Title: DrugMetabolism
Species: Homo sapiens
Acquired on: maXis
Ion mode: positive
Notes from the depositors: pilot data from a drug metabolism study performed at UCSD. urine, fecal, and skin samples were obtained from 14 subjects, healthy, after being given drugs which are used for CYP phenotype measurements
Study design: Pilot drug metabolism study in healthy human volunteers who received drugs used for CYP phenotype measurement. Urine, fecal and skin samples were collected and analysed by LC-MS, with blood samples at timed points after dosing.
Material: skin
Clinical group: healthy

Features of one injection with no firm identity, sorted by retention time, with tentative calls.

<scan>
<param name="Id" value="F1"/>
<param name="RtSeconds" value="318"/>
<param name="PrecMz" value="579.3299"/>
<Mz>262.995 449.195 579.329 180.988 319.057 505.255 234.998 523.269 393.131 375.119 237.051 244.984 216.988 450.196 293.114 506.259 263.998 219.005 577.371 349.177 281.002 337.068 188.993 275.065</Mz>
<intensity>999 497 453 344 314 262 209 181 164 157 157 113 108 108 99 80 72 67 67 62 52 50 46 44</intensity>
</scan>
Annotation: Best ion formula, uncertain: C28H52O10P+. (p = 0.67).
Assigned peaks: 579.329 precursor; 523.269 C24H44O10P+ (loss of C4H8); 505.255 C24H42O9P+ (loss of C4H10O); 449.195 C20H34O9P+; 393.131 C16H26O9P+; 349.177 C16H30O6P+; 337.068 C12H18O9P+; 281.002 C8H10O9P+; 275.065 C11H16O6P+; 244.984 C8H6O7P+; 234.998 C7H8O7P+; 216.988 C7H6O6P+; 188.993 C6H6O5P+; 180.988 C4H6O6P+

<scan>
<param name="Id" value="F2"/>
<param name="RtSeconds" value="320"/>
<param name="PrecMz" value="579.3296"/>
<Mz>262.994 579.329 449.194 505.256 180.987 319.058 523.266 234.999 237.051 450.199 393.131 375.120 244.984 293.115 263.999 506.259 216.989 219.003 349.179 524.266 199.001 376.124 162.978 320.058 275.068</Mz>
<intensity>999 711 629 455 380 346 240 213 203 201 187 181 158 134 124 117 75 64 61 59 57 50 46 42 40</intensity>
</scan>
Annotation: Best ion formula, uncertain: C28H52O10P+. (p = 0.67).
Assigned peaks: 579.329 precursor; 523.266 C24H44O10P+ (loss of C4H8); 505.256 C24H42O9P+ (loss of C4H10O); 449.194 C20H34O9P+; 393.131 C16H26O9P+; 349.179 C16H30O6P+; 244.984 C8H6O7P+; 219.003 C7H8O6P+; 216.989 C7H6O6P+; 180.987 C4H6O6P+; 162.978 C4H4O5P+

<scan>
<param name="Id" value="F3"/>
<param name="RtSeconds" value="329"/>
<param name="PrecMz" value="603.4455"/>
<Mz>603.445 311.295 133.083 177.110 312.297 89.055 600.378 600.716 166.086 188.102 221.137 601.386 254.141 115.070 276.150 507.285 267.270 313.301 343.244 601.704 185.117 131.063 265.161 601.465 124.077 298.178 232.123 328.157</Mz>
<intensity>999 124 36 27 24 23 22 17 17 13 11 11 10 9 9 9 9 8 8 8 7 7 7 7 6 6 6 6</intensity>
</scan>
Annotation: Ion C31H64NaO9+, likely [M+Na]+ of C31H64O9; structure open. Another ion of the same compound would help confirm this. (p = 0.90).
Assigned peaks: 603.445 precursor; 343.244 C17H36NaO5+; 311.295 C20H39O2+; 267.270 C18H35O+; 265.161 C12H25O6+; 185.117 C10H17O3+

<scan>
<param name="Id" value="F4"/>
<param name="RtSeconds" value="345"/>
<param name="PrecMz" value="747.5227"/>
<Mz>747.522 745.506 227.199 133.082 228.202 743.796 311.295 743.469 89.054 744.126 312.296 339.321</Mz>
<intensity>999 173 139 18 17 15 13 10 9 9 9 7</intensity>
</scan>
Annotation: Best ion formula, uncertain: C42H77NaO7P+. Another ion of the same compound would help confirm this.

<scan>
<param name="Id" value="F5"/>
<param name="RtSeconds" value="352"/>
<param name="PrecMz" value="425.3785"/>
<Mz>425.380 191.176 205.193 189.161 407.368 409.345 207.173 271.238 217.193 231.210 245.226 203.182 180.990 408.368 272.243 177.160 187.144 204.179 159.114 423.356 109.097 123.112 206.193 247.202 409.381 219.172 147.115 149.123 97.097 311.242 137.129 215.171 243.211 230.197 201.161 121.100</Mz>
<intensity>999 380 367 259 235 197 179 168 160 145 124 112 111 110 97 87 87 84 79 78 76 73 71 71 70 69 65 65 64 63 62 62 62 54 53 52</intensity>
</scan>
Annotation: Ion formula C30H49O+; adduct and structure open.

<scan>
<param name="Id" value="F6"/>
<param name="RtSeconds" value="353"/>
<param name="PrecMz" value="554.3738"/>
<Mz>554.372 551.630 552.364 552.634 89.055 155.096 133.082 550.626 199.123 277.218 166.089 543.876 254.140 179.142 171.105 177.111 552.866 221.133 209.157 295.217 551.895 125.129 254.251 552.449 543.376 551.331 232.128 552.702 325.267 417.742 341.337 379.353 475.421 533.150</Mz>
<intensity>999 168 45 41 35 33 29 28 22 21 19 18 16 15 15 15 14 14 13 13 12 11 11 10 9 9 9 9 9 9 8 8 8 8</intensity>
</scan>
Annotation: Best ion formula, uncertain: C30H52NO8+. This spectrum alone may not be enough to confirm it.

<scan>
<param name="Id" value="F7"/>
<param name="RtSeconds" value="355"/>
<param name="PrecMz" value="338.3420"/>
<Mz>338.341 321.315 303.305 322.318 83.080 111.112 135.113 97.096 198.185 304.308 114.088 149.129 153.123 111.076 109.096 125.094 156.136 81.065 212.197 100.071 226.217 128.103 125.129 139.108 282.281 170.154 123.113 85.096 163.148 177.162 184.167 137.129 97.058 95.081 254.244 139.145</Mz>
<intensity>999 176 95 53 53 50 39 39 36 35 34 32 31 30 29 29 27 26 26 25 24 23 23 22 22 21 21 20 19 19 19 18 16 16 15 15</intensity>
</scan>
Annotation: Ion formula C22H44NO+; adduct and structure open. This scan alone may not settle the call.

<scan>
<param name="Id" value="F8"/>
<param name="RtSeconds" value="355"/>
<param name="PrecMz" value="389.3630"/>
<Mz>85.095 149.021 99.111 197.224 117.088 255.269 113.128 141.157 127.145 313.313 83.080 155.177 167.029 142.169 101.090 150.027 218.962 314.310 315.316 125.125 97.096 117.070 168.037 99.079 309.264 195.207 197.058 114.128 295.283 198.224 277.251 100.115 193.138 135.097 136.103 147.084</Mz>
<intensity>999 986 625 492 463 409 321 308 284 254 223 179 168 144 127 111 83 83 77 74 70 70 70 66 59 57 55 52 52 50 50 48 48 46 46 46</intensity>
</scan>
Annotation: Best ion formula, uncertain: C23H49O4+. Much of the strong signal is not assigned to this ion.

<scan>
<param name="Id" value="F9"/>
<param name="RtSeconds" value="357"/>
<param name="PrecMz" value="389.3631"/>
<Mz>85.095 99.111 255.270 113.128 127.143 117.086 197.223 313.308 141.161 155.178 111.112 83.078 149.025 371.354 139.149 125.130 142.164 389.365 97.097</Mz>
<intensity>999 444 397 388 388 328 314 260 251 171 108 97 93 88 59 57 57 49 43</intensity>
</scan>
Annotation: Best ion formula, uncertain: C23H49O4+. Much of the strong signal is not assigned to this ion.

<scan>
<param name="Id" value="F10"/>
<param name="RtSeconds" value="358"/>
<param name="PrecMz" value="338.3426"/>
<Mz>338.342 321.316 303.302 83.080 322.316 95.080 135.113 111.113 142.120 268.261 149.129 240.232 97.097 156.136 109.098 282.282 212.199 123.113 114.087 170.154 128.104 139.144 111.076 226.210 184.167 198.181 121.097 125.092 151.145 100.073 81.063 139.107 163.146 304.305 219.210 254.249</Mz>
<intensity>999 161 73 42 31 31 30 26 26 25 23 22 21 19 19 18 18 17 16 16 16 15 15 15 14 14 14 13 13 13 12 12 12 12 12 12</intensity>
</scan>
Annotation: Tentatively the lipid FA 22:1 amide (C22H43NO, [M+H]+). This scan alone may not settle the call. (p = 0.54).
Assigned peaks: 338.342 precursor; 321.316 C22H41O+ (loss of NH3); 303.302 C22H39+ (loss of H2O + NH3); 268.261 C17H34NO+ (loss of C5H10); 254.249 C16H32NO+ (loss of C6H12); 240.232 C15H30NO+ (loss of C7H14); 212.199 C13H26NO+; 184.167 C11H22NO+; 170.154 C10H20NO+; 163.146 C12H19+; 156.136 C9H18NO+; 142.120 C8H16NO+

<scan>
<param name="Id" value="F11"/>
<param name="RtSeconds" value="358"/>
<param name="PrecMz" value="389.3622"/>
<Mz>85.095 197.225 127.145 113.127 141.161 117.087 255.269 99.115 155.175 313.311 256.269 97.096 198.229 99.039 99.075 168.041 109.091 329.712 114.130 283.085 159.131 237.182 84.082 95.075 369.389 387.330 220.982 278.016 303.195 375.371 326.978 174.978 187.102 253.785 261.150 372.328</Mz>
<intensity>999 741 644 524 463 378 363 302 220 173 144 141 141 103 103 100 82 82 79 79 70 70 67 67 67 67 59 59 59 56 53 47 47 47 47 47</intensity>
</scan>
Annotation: Best ion formula, uncertain: C23H49O4+. Much of the strong signal is not assigned to this ion.

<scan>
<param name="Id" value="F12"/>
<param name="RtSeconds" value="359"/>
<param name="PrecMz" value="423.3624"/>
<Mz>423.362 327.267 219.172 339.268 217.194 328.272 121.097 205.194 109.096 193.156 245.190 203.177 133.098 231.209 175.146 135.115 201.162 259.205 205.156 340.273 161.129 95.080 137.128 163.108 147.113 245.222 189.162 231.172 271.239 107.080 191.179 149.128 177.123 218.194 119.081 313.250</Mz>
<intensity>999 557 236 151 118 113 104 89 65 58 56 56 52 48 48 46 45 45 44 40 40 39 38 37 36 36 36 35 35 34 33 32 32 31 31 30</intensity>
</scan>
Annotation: Ion C30H47O+, likely [M+H]+ of C30H46O; structure open. (p = 0.85).
Assigned peaks: 423.362 precursor; 339.268 C24H35O+ (loss of C6H12); 327.267 C23H35O+ (loss of C7H12); 313.250 C22H33O+; 271.239 C20H31+; 259.205 C18H27O+; 245.190 C17H25O+; 231.209 C17H27+; 231.172 C16H23O+; 219.172 C15H23O+; 217.194 C16H25+; 205.194 C15H25+; 205.156 C14H21O+; 203.177 C15H23+; 201.162 C15H21+; 191.179 C14H23+; 189.162 C14H21+; 175.146 C13H19+; 135.115 C10H15+

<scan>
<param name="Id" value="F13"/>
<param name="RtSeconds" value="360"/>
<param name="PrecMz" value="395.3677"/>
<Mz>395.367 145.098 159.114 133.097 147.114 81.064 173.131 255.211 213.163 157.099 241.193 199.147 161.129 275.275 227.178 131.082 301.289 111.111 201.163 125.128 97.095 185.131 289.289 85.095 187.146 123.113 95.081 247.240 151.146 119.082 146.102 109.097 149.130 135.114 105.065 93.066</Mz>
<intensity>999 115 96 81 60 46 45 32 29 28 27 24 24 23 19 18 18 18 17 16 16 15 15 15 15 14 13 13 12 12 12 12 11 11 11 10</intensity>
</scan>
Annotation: Best ion formula, uncertain: C29H47+.

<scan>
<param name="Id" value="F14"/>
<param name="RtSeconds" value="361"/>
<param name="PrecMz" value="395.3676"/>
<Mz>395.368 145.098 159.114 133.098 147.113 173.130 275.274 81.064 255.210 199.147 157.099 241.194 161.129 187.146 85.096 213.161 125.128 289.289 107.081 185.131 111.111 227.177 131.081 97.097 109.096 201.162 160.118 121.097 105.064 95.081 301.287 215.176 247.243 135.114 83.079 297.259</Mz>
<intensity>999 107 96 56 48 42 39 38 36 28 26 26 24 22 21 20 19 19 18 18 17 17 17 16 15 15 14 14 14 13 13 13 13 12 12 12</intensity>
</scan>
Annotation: Best ion formula, uncertain: C29H47+. This scan alone may not settle the call.

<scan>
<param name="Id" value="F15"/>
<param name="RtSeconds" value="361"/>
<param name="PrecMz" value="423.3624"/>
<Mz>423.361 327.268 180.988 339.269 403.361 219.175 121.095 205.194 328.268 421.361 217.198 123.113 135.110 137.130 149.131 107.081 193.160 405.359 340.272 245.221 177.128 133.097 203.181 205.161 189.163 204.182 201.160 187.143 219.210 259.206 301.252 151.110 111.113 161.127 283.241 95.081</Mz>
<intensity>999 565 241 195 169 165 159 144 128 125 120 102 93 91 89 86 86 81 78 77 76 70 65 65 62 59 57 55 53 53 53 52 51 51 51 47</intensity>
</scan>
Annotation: Ion C30H47O+, likely [M+H]+ of C30H46O; structure open.

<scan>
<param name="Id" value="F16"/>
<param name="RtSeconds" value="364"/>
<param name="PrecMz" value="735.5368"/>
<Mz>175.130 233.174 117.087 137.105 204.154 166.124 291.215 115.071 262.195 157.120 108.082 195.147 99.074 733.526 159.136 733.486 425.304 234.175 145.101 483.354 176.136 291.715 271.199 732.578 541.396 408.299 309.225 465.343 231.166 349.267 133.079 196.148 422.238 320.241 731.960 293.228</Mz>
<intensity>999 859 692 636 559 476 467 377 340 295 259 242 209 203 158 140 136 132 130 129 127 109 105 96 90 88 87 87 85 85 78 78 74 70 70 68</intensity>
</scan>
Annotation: Small ions: 166.124 C10H16NO+, 145.101 C11H13+, 108.082 C7H10N+. Formula: undetermined. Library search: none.
